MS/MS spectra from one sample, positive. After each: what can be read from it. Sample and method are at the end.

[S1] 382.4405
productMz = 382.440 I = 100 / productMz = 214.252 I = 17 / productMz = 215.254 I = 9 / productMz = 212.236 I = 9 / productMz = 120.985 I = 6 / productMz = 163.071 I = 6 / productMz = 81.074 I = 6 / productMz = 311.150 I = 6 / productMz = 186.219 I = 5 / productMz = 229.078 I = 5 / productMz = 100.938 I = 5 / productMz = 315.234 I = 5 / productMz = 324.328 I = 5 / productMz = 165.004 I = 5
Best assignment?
Ion formula probably C26H56N+. Retention time: 8.2 min.

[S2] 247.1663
productMz = 124.086 I = 100 label = C6H10N3+ / productMz = 148.088 I = 34 label = C8H10N3+ (C4H9N3 lost) / productMz = 107.059 I = 32 label = C6H7N2+ / productMz = 165.117 I = 24 / productMz = 149.098 I = 11 / productMz = 212.144 I = 10 / productMz = 164.109 I = 9 / productMz = 125.088 I = 9 / productMz = 105.068 I = 9 / productMz = 116.933 I = 8 / productMz = 120.082 I = 8 label = C8H10N+ / productMz = 171.978 I = 8 / productMz = 80.891 I = 8 / productMz = 118.995 I = 8
Annotation?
Composition C12H19N6+; not identified further. A better scan would help confirm this. Confidence 0.95. Retention time: 8.8 min.

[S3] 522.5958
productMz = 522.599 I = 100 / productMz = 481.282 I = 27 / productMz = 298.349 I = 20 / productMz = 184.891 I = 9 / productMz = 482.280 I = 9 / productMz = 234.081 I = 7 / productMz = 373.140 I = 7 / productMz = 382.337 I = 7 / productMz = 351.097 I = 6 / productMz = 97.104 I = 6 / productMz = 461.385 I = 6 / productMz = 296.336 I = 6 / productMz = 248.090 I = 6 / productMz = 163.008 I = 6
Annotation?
Ion formula probably C36H76N+. Retention time: 9.4 min.

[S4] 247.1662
productMz = 124.087 I = 100 label = C6H10N3+ / productMz = 148.086 I = 36 / productMz = 107.060 I = 21 label = C6H7N2+ / productMz = 165.115 I = 16 / productMz = 125.094 I = 14 / productMz = 136.063 I = 13 / productMz = 105.072 I = 9 / productMz = 83.060 I = 8 label = C4H7N2+ / productMz = 149.094 I = 7 / productMz = 177.126 I = 7 / productMz = 100.033 I = 7 / productMz = 134.083 I = 7 / productMz = 143.159 I = 7 / productMz = 189.108 I = 6
Identity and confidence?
Ion formula probably C12H19N6+. Confidence 0.74. Retention time: 9.4 min.

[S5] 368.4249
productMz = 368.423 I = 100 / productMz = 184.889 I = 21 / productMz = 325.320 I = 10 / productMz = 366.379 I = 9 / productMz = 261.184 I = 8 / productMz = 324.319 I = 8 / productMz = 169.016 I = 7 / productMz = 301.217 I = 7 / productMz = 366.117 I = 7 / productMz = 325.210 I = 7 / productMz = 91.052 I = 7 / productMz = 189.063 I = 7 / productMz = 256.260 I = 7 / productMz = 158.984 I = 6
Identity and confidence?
Ion formula probably C25H54N+. Retention time: 9.5 min.

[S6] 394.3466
productMz = 394.346 I = 100 label = C28H44N+ precursor / productMz = 134.096 I = 16 label = C9H12N+ / productMz = 323.259 I = 3 / productMz = 135.100 I = 3 / productMz = 322.253 I = 2 label = C23H32N+ (C5H12 lost) / productMz = 336.272 I = 2 / productMz = 324.261 I = 2 / productMz = 94.065 I = 2 label = C6H8N+ / productMz = 379.309 I = 1 / productMz = 355.247 I = 1 / productMz = 90.980 I = 1 / productMz = 313.199 I = 1 / productMz = 337.180 I = 1 / productMz = 170.094 I = 1
Annotation?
[M+H]+ of C28H43N; a weak lead is DODPA, CC(C)(C)CC(C)(C)c1ccc(Nc2ccc(C(C)(C)CC(C)(C)C)cc2)cc1 or something close to it. A better scan would help confirm this. Confidence 0.52. Retention time: 9.8 min.
Candidates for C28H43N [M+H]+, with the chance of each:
DODPA, CC(C)(C)CC(C)(C)c1ccc(Nc2ccc(C(C)(C)CC(C)(C)C)cc2)cc1: 28%
other: 72%

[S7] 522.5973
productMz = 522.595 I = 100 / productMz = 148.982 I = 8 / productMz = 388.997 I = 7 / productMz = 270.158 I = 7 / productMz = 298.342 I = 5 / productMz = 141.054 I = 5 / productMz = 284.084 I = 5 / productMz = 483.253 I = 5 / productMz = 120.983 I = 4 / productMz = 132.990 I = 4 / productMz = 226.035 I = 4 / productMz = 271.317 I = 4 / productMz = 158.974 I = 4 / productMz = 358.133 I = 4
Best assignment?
Ion formula probably C36H76N+. Retention time: 9.9 min.

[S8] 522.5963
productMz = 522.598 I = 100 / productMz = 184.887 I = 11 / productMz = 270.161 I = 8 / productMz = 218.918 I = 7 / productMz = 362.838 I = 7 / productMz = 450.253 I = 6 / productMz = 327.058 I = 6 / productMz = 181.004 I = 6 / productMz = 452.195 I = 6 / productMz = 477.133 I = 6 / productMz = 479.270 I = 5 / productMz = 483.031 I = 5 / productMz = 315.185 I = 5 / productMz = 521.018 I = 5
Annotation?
Ion formula probably C36H76N+. A better scan would help confirm this. Retention time: 10.6 min.

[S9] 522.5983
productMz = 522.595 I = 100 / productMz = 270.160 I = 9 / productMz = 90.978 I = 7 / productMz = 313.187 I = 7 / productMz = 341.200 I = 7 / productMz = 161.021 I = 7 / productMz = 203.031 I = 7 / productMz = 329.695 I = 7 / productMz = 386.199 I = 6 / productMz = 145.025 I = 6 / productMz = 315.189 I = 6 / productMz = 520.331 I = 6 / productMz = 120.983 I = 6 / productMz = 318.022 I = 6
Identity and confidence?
Ion formula probably C36H76N+. A better scan would help confirm this. Retention time: 10.6 min.

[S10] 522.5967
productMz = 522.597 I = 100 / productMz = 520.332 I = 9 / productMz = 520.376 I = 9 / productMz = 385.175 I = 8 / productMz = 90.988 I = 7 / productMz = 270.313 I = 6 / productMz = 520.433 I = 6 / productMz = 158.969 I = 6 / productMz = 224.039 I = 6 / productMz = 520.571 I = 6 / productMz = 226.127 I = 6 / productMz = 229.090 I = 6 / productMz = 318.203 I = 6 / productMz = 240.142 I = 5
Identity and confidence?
Ion formula probably C36H76N+. Retention time: 10.7 min.

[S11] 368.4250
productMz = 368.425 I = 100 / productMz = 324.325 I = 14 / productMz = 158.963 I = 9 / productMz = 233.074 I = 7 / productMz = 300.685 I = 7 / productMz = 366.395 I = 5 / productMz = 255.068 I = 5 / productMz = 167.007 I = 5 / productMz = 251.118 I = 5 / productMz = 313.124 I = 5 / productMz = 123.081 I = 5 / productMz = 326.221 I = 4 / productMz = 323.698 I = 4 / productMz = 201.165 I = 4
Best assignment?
Ion formula probably C25H54N+. Retention time: 11.1 min.

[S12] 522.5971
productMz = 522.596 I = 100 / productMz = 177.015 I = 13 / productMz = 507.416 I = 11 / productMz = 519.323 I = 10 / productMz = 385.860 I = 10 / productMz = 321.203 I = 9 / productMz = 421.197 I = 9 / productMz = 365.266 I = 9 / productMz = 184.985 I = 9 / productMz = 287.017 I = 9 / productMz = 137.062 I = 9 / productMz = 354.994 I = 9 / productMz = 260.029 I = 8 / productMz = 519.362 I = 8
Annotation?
Ion formula probably C36H76N+. Retention time: 11.3 min.

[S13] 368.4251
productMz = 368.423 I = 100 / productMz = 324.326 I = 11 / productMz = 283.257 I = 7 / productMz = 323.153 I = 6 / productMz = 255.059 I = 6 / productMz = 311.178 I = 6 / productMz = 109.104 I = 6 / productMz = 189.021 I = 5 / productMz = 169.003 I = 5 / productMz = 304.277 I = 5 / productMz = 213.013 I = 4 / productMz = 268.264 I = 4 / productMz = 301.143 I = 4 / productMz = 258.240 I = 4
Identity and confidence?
Ion formula probably C25H54N+. Retention time: 11.7 min.

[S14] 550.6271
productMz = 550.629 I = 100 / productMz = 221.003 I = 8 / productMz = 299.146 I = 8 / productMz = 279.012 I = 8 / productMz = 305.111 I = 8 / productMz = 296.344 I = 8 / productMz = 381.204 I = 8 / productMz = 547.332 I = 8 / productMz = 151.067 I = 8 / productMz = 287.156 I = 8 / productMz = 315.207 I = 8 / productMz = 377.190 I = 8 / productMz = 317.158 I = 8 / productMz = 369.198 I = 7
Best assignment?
Ion formula probably C38H80N+. Retention time: 11.8 min.

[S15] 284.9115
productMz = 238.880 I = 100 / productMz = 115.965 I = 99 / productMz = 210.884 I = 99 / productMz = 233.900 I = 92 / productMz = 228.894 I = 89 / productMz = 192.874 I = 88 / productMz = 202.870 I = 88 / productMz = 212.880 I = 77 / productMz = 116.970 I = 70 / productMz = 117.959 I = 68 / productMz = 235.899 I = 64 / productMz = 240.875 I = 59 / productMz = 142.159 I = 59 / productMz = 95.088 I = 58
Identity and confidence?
Reads as inorganic or metal-containing ion. A better scan would help confirm this. Confidence 0.72. Retention time: 12.0 min.

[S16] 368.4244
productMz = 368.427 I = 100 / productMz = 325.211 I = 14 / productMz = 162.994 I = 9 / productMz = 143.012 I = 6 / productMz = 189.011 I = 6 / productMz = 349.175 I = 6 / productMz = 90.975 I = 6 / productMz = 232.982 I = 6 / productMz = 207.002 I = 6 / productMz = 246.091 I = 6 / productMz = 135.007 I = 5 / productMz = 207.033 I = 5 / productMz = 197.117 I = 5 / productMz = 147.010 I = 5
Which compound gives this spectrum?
Ion formula probably C25H54N+. Retention time: 12.0 min.

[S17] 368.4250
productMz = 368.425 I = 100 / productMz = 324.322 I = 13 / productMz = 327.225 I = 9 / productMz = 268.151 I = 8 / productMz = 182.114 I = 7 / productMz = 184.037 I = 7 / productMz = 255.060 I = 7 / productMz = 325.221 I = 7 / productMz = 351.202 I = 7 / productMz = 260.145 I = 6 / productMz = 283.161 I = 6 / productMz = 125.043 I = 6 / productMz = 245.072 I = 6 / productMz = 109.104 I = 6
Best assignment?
Ion formula probably C25H54N+. Retention time: 12.2 min.

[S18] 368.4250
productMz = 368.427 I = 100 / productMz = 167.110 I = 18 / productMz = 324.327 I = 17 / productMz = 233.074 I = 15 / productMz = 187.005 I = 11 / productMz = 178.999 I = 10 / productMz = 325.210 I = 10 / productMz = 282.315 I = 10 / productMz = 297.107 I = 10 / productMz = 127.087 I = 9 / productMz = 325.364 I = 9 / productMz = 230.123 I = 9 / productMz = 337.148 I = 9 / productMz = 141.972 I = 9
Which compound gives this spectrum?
Ion formula probably C25H54N+. Retention time: 12.7 min.

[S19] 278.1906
productMz = 205.103 I = 100 / productMz = 117.068 I = 96 / productMz = 191.086 I = 89 label = C15H11+ (C5H13N lost) / productMz = 218.108 I = 73 / productMz = 278.190 I = 55 label = C20H24N+ precursor / productMz = 91.053 I = 52 label = C7H7+ / productMz = 233.131 I = 49 label = C18H17+ (C2H7N lost) / productMz = 204.093 I = 47 / productMz = 179.085 I = 46 label = C14H11+ (C6H13N lost) / productMz = 155.089 I = 46 / productMz = 105.069 I = 42 label = C8H9+ / productMz = 203.085 I = 34 / productMz = 219.112 I = 30 / productMz = 103.054 I = 29 label = C8H7+
Annotation?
Composition C20H24N+; not identified further. Class: Dibenzocycloheptenes. Confidence 1.00. Retention time: 13.2 min.

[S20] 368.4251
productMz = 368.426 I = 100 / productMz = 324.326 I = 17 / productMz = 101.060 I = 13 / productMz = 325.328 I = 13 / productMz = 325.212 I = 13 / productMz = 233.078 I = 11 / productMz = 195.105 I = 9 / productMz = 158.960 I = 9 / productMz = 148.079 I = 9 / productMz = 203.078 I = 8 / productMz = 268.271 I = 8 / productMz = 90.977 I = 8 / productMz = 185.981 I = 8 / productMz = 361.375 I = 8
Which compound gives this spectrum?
Ion formula probably C25H54N+. Retention time: 13.5 min.

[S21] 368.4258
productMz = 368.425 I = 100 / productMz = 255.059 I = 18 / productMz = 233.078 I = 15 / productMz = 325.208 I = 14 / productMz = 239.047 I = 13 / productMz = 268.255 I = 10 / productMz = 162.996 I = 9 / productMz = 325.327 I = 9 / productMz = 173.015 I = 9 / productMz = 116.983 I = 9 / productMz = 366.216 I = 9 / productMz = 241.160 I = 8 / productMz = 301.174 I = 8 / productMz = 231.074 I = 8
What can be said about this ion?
Ion formula probably C25H54N+. Retention time: 13.5 min.

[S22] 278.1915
productMz = 191.087 I = 100 / productMz = 117.069 I = 62 label = C9H9+ / productMz = 203.085 I = 53 / productMz = 205.103 I = 48 label = C16H13+ (C4H11N lost) / productMz = 233.133 I = 48 label = C18H17+ (C2H7N lost) / productMz = 105.071 I = 45 label = C8H9+ / productMz = 179.085 I = 45 label = C14H11+ (C6H13N lost) / productMz = 278.191 I = 41 label = C20H24N+ precursor / productMz = 218.110 I = 38 / productMz = 129.073 I = 31 / productMz = 155.086 I = 28 label = C12H11+ / productMz = 91.054 I = 27 label = C7H7+ / productMz = 204.094 I = 27 / productMz = 192.090 I = 23
Annotation?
Composition C20H24N+; not identified further. Confidence 1.00. Retention time: 13.7 min.

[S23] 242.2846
productMz = 142.159 I = 100 label = C9H20N+ / productMz = 242.286 I = 76 label = C16H36N+ precursor / productMz = 100.112 I = 61 label = C6H14N+ / productMz = 186.221 I = 45 label = C12H28N+ (C4H8 lost) / productMz = 184.205 I = 26 label = C12H26N+ (C4H10 lost) / productMz = 187.224 I = 15 / productMz = 167.063 I = 11 / productMz = 155.113 I = 9 / productMz = 170.099 I = 9 / productMz = 198.227 I = 9 / productMz = 185.884 I = 9 / productMz = 130.161 I = 9 / productMz = 107.965 I = 8 / productMz = 101.113 I = 8
Which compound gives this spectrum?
Composition C16H36N+; not identified further. Class: Organonitrogen compounds. A better scan would help confirm this. Confidence 0.98. Retention time: 14.0 min.

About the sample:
Mass spectrometer: maXis
Run type: blank
Method: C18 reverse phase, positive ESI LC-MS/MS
Tags: Metabolomics
Accession: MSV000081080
